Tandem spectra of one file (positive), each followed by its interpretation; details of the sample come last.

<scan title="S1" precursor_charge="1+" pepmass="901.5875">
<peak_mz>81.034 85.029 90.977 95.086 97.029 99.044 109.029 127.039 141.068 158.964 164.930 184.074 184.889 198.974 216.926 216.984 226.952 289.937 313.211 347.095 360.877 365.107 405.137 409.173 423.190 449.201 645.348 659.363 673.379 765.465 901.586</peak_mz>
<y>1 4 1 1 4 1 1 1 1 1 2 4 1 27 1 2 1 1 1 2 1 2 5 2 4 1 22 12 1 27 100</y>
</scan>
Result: By mass alone: 97.029 C5H5O2+, 85.029 C4H5O2+. No formula scored well. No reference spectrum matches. Observed at 462 s.

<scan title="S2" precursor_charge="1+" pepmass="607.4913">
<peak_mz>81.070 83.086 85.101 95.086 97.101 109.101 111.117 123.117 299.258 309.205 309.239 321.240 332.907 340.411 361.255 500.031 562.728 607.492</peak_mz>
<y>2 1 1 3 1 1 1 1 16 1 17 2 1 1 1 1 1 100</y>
<ion>"C6H9+" "C6H11+" "C6H13+" "C7H11+" "" "C8H13+" "" "C9H15+" "C18H35O3+" "" "C17H34NaO3+" "C18H34NaO3+" "" "" "" "" "" "C35H68NaO6+ precursor"</ion>
</scan>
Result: Ion C35H68NaO6+, likely [M+Na]+ of C35H68O6; structure open. Observed at 442 s.

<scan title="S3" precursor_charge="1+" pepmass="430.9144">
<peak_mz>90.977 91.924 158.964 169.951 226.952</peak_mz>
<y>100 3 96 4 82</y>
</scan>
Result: Probably not a sample metabolite as such: salt cluster ion, C6H6O12Na7+. Observed at 459 s.

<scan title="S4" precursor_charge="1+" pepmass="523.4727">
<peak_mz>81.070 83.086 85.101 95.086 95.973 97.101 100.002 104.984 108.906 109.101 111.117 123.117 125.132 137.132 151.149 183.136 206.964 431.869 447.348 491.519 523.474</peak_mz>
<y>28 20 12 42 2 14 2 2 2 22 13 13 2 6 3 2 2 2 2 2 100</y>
<ion>"C6H9+" "C6H11+" "C6H13+" "C7H11+" "" "C7H13+" "" "" "" "C8H13+" "C8H15+" "C9H15+" "C9H17+" "C10H17+" "C11H19+" "" "" "" "" "" "C33H63O4+ precursor"</ion>
</scan>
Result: Tentative composition C33H63O4+. Observed at 410 s.

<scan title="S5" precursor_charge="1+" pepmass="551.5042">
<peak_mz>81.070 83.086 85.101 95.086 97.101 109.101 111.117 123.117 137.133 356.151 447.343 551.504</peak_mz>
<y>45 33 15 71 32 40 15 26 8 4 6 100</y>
<ion>"C6H9+" "C6H11+" "C6H13+" "C7H11+" "C7H13+" "C8H13+" "C8H15+" "C9H15+" "C10H17+" "" "" "C35H67O4+ precursor"</ion>
</scan>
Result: Tentative composition C35H67O4+. Observed at 415 s.

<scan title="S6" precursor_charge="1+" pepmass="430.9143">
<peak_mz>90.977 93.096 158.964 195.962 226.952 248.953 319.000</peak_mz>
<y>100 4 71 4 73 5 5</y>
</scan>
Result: Probably not a sample metabolite as such: salt cluster ion, C6H6O12Na7+. Observed at 437 s.

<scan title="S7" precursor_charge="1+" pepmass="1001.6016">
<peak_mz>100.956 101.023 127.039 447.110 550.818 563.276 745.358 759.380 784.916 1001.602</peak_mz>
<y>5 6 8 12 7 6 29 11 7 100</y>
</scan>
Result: By mass alone: 127.039 C6H7O3+, 101.023 C4H5O3+. No formula scored well. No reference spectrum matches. Observed at 390 s.

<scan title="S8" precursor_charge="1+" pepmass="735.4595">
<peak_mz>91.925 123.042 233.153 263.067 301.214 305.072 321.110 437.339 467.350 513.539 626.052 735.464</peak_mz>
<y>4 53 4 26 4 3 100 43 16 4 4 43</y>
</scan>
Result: Tentative formulas, best first: C46H64NaO6+ (78% of fragment height). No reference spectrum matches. Observed at 408 s.

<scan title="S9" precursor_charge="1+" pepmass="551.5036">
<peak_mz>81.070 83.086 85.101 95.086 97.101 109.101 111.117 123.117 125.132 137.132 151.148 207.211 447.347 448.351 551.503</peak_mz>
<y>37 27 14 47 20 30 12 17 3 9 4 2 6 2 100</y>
<ion>"C6H9+" "C6H11+" "C6H13+" "C7H11+" "C7H13+" "C8H13+" "C8H15+" "C9H15+" "C9H17+" "C10H17+" "C11H19+" "" "" "" "C35H67O4+ precursor"</ion>
</scan>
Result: Tentative composition C35H67O4+. Class: Glycerolipids. Observed at 461 s.

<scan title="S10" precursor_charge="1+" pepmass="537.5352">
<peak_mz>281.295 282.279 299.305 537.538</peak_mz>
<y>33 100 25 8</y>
<ion>"C18H37N2+" "C18H36NO+" "" "C34H69N2O2+ precursor"</ion>
</scan>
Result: Likely N-[2-(hexadecanoylamino)ethyl]hexadecanamide, CCCCCCCCCCCCCCCC(=O)NCCNC(=O)CCCCCCCCCCCCCCC or a close isomer (C34H68N2O2, [M+H]+). Class: Fatty Acyls. Observed at 422 s.
Possible structures for C34H68N2O2 [M+H]+ (probability): N-[2-(hexadecanoylamino)ethyl]hexadecanamide, CCCCCCCCCCCCCCCC(=O)NCCNC(=O)CCCCCCCCCCCCCCC, p=73%; 2-hexyl-N-[2-(2-hexyldecanoylamino)ethyl]decanamide, CCCCCCCCC(CCCCCC)C(=O)NCCNC(=O)C(CCCCCC)CCCCCCCC, p=4%; something else, p=23%

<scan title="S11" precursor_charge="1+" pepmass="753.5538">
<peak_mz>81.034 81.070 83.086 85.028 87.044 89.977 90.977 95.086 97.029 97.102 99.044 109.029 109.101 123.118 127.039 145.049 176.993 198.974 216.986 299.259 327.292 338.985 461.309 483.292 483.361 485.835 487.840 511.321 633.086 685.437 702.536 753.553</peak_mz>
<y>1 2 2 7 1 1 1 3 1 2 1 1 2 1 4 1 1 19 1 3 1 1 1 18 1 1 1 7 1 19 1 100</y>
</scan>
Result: By mass alone: 127.039 C6H7O3+, 109.101 C8H13+, 97.102 C7H13+, 97.029 C5H5O2+, 95.086 C7H11+, 87.044 C4H7O2+, 85.028 C4H5O2+, 83.086 C6H11+, 81.070 C6H9+, 81.034 C5H5O+. No formula scored well. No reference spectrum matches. Observed at 456 s.

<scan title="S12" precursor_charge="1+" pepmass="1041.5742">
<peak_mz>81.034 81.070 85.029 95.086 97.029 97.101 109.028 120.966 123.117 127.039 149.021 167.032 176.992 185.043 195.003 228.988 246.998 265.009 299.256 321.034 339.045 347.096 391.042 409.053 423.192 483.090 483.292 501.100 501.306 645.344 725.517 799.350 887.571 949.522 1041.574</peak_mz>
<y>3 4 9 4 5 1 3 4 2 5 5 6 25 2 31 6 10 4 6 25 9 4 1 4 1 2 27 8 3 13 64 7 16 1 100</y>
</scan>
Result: By mass alone: 127.039 C6H7O3+, 97.029 C5H5O2+, 95.086 C7H11+, 85.029 C4H5O2+, 81.070 C6H9+. No formula scored well. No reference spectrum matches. Observed at 463 s.

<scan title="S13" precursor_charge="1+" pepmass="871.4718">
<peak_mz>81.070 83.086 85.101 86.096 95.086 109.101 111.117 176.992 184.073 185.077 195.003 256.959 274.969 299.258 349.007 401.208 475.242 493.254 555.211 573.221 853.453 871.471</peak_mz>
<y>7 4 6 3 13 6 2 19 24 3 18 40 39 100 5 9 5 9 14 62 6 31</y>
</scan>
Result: By mass alone: 109.101 C8H13+, 95.086 C7H11+, 85.101 C6H13+, 81.070 C6H9+. No formula scored well. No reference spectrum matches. Observed at 464 s.

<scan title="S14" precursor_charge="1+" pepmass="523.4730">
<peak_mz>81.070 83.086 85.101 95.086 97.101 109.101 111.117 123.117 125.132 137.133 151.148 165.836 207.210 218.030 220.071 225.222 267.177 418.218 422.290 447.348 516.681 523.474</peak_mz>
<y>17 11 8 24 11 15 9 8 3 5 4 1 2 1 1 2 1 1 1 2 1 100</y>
<ion>"C6H9+" "C6H11+" "C6H13+" "C7H11+" "C7H13+" "C8H13+" "C8H15+" "C9H15+" "C9H17+" "C10H17+" "C11H19+" "" "C15H27+" "" "" "C15H29O+" "" "" "" "" "" "C33H63O4+ precursor"</ion>
</scan>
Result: Tentative composition C33H63O4+. Observed at 376 s.

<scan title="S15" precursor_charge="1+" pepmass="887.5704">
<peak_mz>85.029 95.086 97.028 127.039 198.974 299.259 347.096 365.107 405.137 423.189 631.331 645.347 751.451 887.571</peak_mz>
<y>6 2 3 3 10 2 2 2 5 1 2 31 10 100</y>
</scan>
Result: By mass alone: 127.039 C6H7O3+, 97.028 C5H5O2+, 95.086 C7H11+, 85.029 C4H5O2+. No formula scored well. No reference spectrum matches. Observed at 461 s.

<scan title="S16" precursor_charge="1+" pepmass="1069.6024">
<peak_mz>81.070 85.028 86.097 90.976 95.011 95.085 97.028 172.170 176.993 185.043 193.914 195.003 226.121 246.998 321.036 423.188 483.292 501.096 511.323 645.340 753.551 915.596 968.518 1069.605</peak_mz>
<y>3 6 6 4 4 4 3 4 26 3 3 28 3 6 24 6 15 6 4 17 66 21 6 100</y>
<ion>"C6H9+" "C4H5O2+" "" "" "C3H4NaO2+" "C7H11+" "C5H5O2+" "" "C3H7NaO5P+" "" "" "C3H9NaO6P+" "" "C6H9NaO7P+" "" "" "C24H44NaO8+" "" "C26H48NaO8+" "C30H55NaO11P+" "" "" "" "C50H95NaO20P+ precursor"</ion>
</scan>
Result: Tentative composition C50H95NaO20P+. Observed at 463 s.

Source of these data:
Source: Bacillus subtilis
Mass spectrometer: Q-Exactive
Genotype: wild type
Dataset: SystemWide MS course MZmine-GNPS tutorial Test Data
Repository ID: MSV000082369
